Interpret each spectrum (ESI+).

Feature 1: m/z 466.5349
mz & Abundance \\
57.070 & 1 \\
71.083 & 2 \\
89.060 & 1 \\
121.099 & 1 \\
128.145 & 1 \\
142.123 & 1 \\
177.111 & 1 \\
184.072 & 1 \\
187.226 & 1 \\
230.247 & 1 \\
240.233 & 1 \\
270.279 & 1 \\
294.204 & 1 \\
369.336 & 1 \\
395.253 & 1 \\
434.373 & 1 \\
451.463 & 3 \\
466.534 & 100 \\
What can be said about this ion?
The ion is C32H68N+. A better scan would help confirm this. Retention 522 s.

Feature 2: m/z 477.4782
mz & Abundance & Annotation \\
55.055 & 6 & C4H7+ \\
57.070 & 5 & C4H9+ \\
67.054 & 9 & C5H7+ \\
71.085 & 3 &  \\
81.069 & 3 &  \\
82.073 & 3 &  \\
83.084 & 6 & C6H11+ \\
84.087 & 2 &  \\
86.097 & 2 &  \\
95.086 & 5 &  \\
97.100 & 7 & C7H13+ \\
98.103 & 3 &  \\
109.101 & 17 & C8H13+ \\
123.116 & 5 & C9H15+ \\
137.132 & 3 &  \\
153.164 & 4 &  \\
184.206 & 6 &  \\
186.221 & 40 & C12H28N+ \\
187.225 & 7 &  \\
229.228 & 3 &  \\
230.226 & 3 &  \\
266.284 & 100 & C18H36N+ \\
267.287 & 36 &  \\
268.290 & 3 &  \\
477.478 & 38 & C31H61N2O+ precursor \\
Best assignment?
Ion C31H61N2O+, likely [M+H]+ of C31H60N2O; structure open. Retention 668 s.
Structure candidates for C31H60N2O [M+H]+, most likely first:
  CCCCCC=CCC=CCCCCCCCCNC(=O)NCCCCCCCCCCCC (in silico) (0.19)
  other (0.81)

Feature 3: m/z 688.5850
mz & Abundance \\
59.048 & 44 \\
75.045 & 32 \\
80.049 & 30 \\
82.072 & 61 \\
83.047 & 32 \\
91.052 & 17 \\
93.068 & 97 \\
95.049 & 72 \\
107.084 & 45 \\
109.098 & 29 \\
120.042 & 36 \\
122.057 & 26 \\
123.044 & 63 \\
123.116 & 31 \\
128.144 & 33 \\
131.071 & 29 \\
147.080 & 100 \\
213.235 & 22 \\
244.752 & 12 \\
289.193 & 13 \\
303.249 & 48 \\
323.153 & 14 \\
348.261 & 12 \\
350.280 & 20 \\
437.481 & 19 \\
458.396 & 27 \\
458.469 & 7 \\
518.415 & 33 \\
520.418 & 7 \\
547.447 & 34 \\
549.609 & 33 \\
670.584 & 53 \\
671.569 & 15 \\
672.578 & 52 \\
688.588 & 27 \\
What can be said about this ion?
Tentative composition C43H78NO5+. A better scan would help confirm this. Retention 669 s.

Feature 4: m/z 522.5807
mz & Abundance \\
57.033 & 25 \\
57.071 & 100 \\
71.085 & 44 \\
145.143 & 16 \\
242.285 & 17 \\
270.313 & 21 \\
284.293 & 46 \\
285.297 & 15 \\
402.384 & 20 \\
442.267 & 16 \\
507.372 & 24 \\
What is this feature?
Low-mass fragments fit 71.085 C5H11+, 57.033 C3H5O+. Retention 679 s.

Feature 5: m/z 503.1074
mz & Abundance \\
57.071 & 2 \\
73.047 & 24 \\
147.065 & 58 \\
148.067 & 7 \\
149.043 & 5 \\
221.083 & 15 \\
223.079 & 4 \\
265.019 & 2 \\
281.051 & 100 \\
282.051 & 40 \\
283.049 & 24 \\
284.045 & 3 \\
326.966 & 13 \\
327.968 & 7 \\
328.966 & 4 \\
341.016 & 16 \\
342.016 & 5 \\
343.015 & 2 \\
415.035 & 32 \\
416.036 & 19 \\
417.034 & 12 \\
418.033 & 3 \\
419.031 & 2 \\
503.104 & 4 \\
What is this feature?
Reads as siloxane background ion. Retention 621 s.

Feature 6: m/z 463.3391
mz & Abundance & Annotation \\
57.070 & 100 & C4H9+ \\
67.055 & 3 &  \\
71.086 & 48 & C5H11+ \\
81.071 & 2 &  \\
85.101 & 17 & C6H13+ \\
86.104 & 4 &  \\
97.100 & 4 &  \\
123.113 & 2 &  \\
158.191 & 2 &  \\
186.212 & 2 &  \\
200.930 & 3 &  \\
214.251 & 2 &  \\
235.144 & 3 &  \\
241.264 & 2 &  \\
242.285 & 12 &  \\
254.247 & 5 &  \\
Annotation?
Ion C26H48NaO5+, likely [M+Na]+ of C26H48O5; structure open. Another ion of the same compound would help confirm this. Retention 517 s.

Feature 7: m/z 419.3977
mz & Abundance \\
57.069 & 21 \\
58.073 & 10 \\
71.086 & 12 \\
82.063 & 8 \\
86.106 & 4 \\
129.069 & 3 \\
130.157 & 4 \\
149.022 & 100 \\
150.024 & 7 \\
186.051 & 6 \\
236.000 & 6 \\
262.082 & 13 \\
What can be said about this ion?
Low-mass fragments fit 71.086 C5H11+, 57.069 C4H9+. Retention 586 s.

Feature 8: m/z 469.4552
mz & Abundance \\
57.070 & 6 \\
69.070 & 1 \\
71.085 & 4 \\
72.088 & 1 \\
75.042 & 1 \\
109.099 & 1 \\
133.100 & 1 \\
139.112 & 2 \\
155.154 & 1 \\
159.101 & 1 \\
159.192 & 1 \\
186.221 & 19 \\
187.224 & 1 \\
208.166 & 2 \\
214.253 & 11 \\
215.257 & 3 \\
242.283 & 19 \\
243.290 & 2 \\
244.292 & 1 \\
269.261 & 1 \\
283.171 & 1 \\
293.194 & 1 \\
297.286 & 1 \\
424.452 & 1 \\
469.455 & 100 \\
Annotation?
Ranked ion formulas (unconfirmed): C29H61N2S+ (score 0.10, explains 58%). Low-mass fragments fit 155.154 C9H19N2+, 139.112 C9H15O+, 133.100 C10H13+, 71.085 C5H11+, 69.070 C5H9+, 57.070 C4H9+. Retention 691 s.

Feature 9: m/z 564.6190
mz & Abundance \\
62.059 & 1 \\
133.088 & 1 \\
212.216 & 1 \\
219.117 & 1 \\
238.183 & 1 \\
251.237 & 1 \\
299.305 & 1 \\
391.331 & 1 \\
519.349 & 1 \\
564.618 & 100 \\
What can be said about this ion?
Tentative composition C37H78N3+. A better scan would help confirm this. Retention 568 s.

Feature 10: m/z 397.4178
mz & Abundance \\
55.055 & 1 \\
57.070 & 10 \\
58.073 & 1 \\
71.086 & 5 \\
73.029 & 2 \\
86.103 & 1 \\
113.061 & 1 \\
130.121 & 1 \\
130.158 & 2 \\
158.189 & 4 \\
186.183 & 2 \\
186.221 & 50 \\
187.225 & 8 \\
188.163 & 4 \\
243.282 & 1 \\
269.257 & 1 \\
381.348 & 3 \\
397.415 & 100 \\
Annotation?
Low-mass fragments fit 158.189 C10H24N+, 71.086 C5H11+, 57.070 C4H9+. Retention 606 s.

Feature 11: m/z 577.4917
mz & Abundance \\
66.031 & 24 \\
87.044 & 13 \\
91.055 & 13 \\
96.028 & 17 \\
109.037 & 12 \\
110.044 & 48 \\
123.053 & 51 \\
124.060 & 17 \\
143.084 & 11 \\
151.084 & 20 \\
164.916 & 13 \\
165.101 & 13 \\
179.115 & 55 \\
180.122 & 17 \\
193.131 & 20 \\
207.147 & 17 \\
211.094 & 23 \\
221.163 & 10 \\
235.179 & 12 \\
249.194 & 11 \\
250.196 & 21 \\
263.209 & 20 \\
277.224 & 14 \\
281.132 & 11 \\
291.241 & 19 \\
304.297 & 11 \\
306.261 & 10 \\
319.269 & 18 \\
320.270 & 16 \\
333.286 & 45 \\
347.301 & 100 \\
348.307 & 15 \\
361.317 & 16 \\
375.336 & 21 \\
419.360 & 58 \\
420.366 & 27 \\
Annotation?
Ranked ion formulas (unconfirmed): C35H65N2O4+ (score 0.16, explains 78%). Low-mass fragments fit 87.044 C4H7O2+. Retention 662 s.

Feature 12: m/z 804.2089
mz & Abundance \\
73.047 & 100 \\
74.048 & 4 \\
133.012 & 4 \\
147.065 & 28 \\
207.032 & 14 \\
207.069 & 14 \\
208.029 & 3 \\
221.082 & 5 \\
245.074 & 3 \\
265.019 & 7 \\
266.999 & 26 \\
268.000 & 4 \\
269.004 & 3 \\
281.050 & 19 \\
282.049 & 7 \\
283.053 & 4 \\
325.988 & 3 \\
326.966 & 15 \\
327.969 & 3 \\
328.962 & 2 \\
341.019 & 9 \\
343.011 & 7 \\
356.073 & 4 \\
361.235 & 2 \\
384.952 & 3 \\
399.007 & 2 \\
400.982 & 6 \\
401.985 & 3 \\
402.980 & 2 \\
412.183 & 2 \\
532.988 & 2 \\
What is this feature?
Reads as siloxane background ion. Retention 697 s.

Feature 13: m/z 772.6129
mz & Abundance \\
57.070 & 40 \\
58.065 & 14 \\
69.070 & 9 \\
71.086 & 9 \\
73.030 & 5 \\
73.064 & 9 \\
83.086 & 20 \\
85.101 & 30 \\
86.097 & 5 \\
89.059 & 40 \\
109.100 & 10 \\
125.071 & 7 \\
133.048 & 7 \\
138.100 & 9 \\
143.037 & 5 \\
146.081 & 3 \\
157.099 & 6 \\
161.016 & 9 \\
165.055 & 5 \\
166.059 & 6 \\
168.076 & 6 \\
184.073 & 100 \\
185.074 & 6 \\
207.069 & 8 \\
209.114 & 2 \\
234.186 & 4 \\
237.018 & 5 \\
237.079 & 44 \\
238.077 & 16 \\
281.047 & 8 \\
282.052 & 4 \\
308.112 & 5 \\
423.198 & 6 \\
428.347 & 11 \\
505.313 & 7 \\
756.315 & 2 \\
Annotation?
Low-mass fragments fit 125.071 C6H9N2O+, 109.100 C8H13+, 89.059 C4H9O2+, 85.101 C6H13+, 83.086 C6H11+, 73.064 C4H9O+, 69.070 C5H9+, 58.065 C3H8N+, 57.070 C4H9+. Commonly read as 89.059 (polyethylene glycol unit), though other structures fit. Retention 519 s.

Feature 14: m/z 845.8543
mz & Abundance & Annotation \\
55.055 & 12 & C4H7+ \\
57.070 & 37 & C4H9+ \\
69.070 & 32 & C5H9+ \\
71.086 & 38 & C5H11+ \\
72.082 & 3 &  \\
83.085 & 36 & C6H11+ \\
85.100 & 7 & C6H13+ \\
97.101 & 18 & C7H13+ \\
98.104 & 8 &  \\
111.115 & 7 & C8H15+ \\
123.117 & 2 &  \\
128.041 & 4 &  \\
130.159 & 88 & C8H20N+ \\
131.162 & 3 &  \\
156.172 & 2 &  \\
158.189 & 4 & C10H24N+ \\
164.150 & 2 &  \\
173.163 & 2 &  \\
184.206 & 11 & C12H26N+ \\
186.220 & 3 &  \\
212.235 & 4 &  \\
214.245 & 6 &  \\
215.254 & 4 &  \\
229.225 & 4 &  \\
268.299 & 100 & C18H38N+ \\
269.303 & 32 &  \\
270.303 & 5 &  \\
271.154 & 2 &  \\
397.416 & 4 &  \\
423.430 & 77 & C27H55N2O+ \\
424.432 & 21 &  \\
425.438 & 3 &  \\
478.332 & 3 &  \\
What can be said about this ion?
Ion C54H109N4O2+, likely [2M+H]+ of C27H54N2O; structure open. Another ion of the same compound would help confirm this. Retention 600 s.

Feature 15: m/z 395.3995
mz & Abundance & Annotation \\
55.054 & 93 & C4H7+ \\
57.070 & 100 & C4H9+ \\
61.038 & 5 &  \\
69.069 & 71 & C5H9+ \\
70.072 & 12 &  \\
71.085 & 47 & C5H11+ \\
72.089 & 3 &  \\
83.085 & 22 & C6H11+ \\
85.101 & 16 & C6H13+ \\
97.100 & 10 & C7H13+ \\
115.092 & 5 &  \\
134.104 & 2 &  \\
184.205 & 24 & C12H26N+ \\
186.221 & 7 & C12H28N+ \\
195.100 & 8 &  \\
208.908 & 4 &  \\
213.240 & 3 &  \\
380.317 & 5 &  \\
What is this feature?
Tentative composition C25H51N2O+. Retention 547 s.

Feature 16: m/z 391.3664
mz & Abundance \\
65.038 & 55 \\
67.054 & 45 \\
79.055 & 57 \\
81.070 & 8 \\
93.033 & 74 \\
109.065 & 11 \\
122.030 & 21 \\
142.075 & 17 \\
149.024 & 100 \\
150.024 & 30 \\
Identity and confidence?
Tentative composition C23H48N2NaO+. Another ion of the same compound would help confirm this. Retention 532 s.

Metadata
Organism or sample type: Tunicata
MS platform: 6545 Q-TOF LC/MS
Preparation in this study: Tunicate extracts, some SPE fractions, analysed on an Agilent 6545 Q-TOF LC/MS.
Method: Agilent 6545 Q-TOF LC/MS
Material: tunicate
Dataset: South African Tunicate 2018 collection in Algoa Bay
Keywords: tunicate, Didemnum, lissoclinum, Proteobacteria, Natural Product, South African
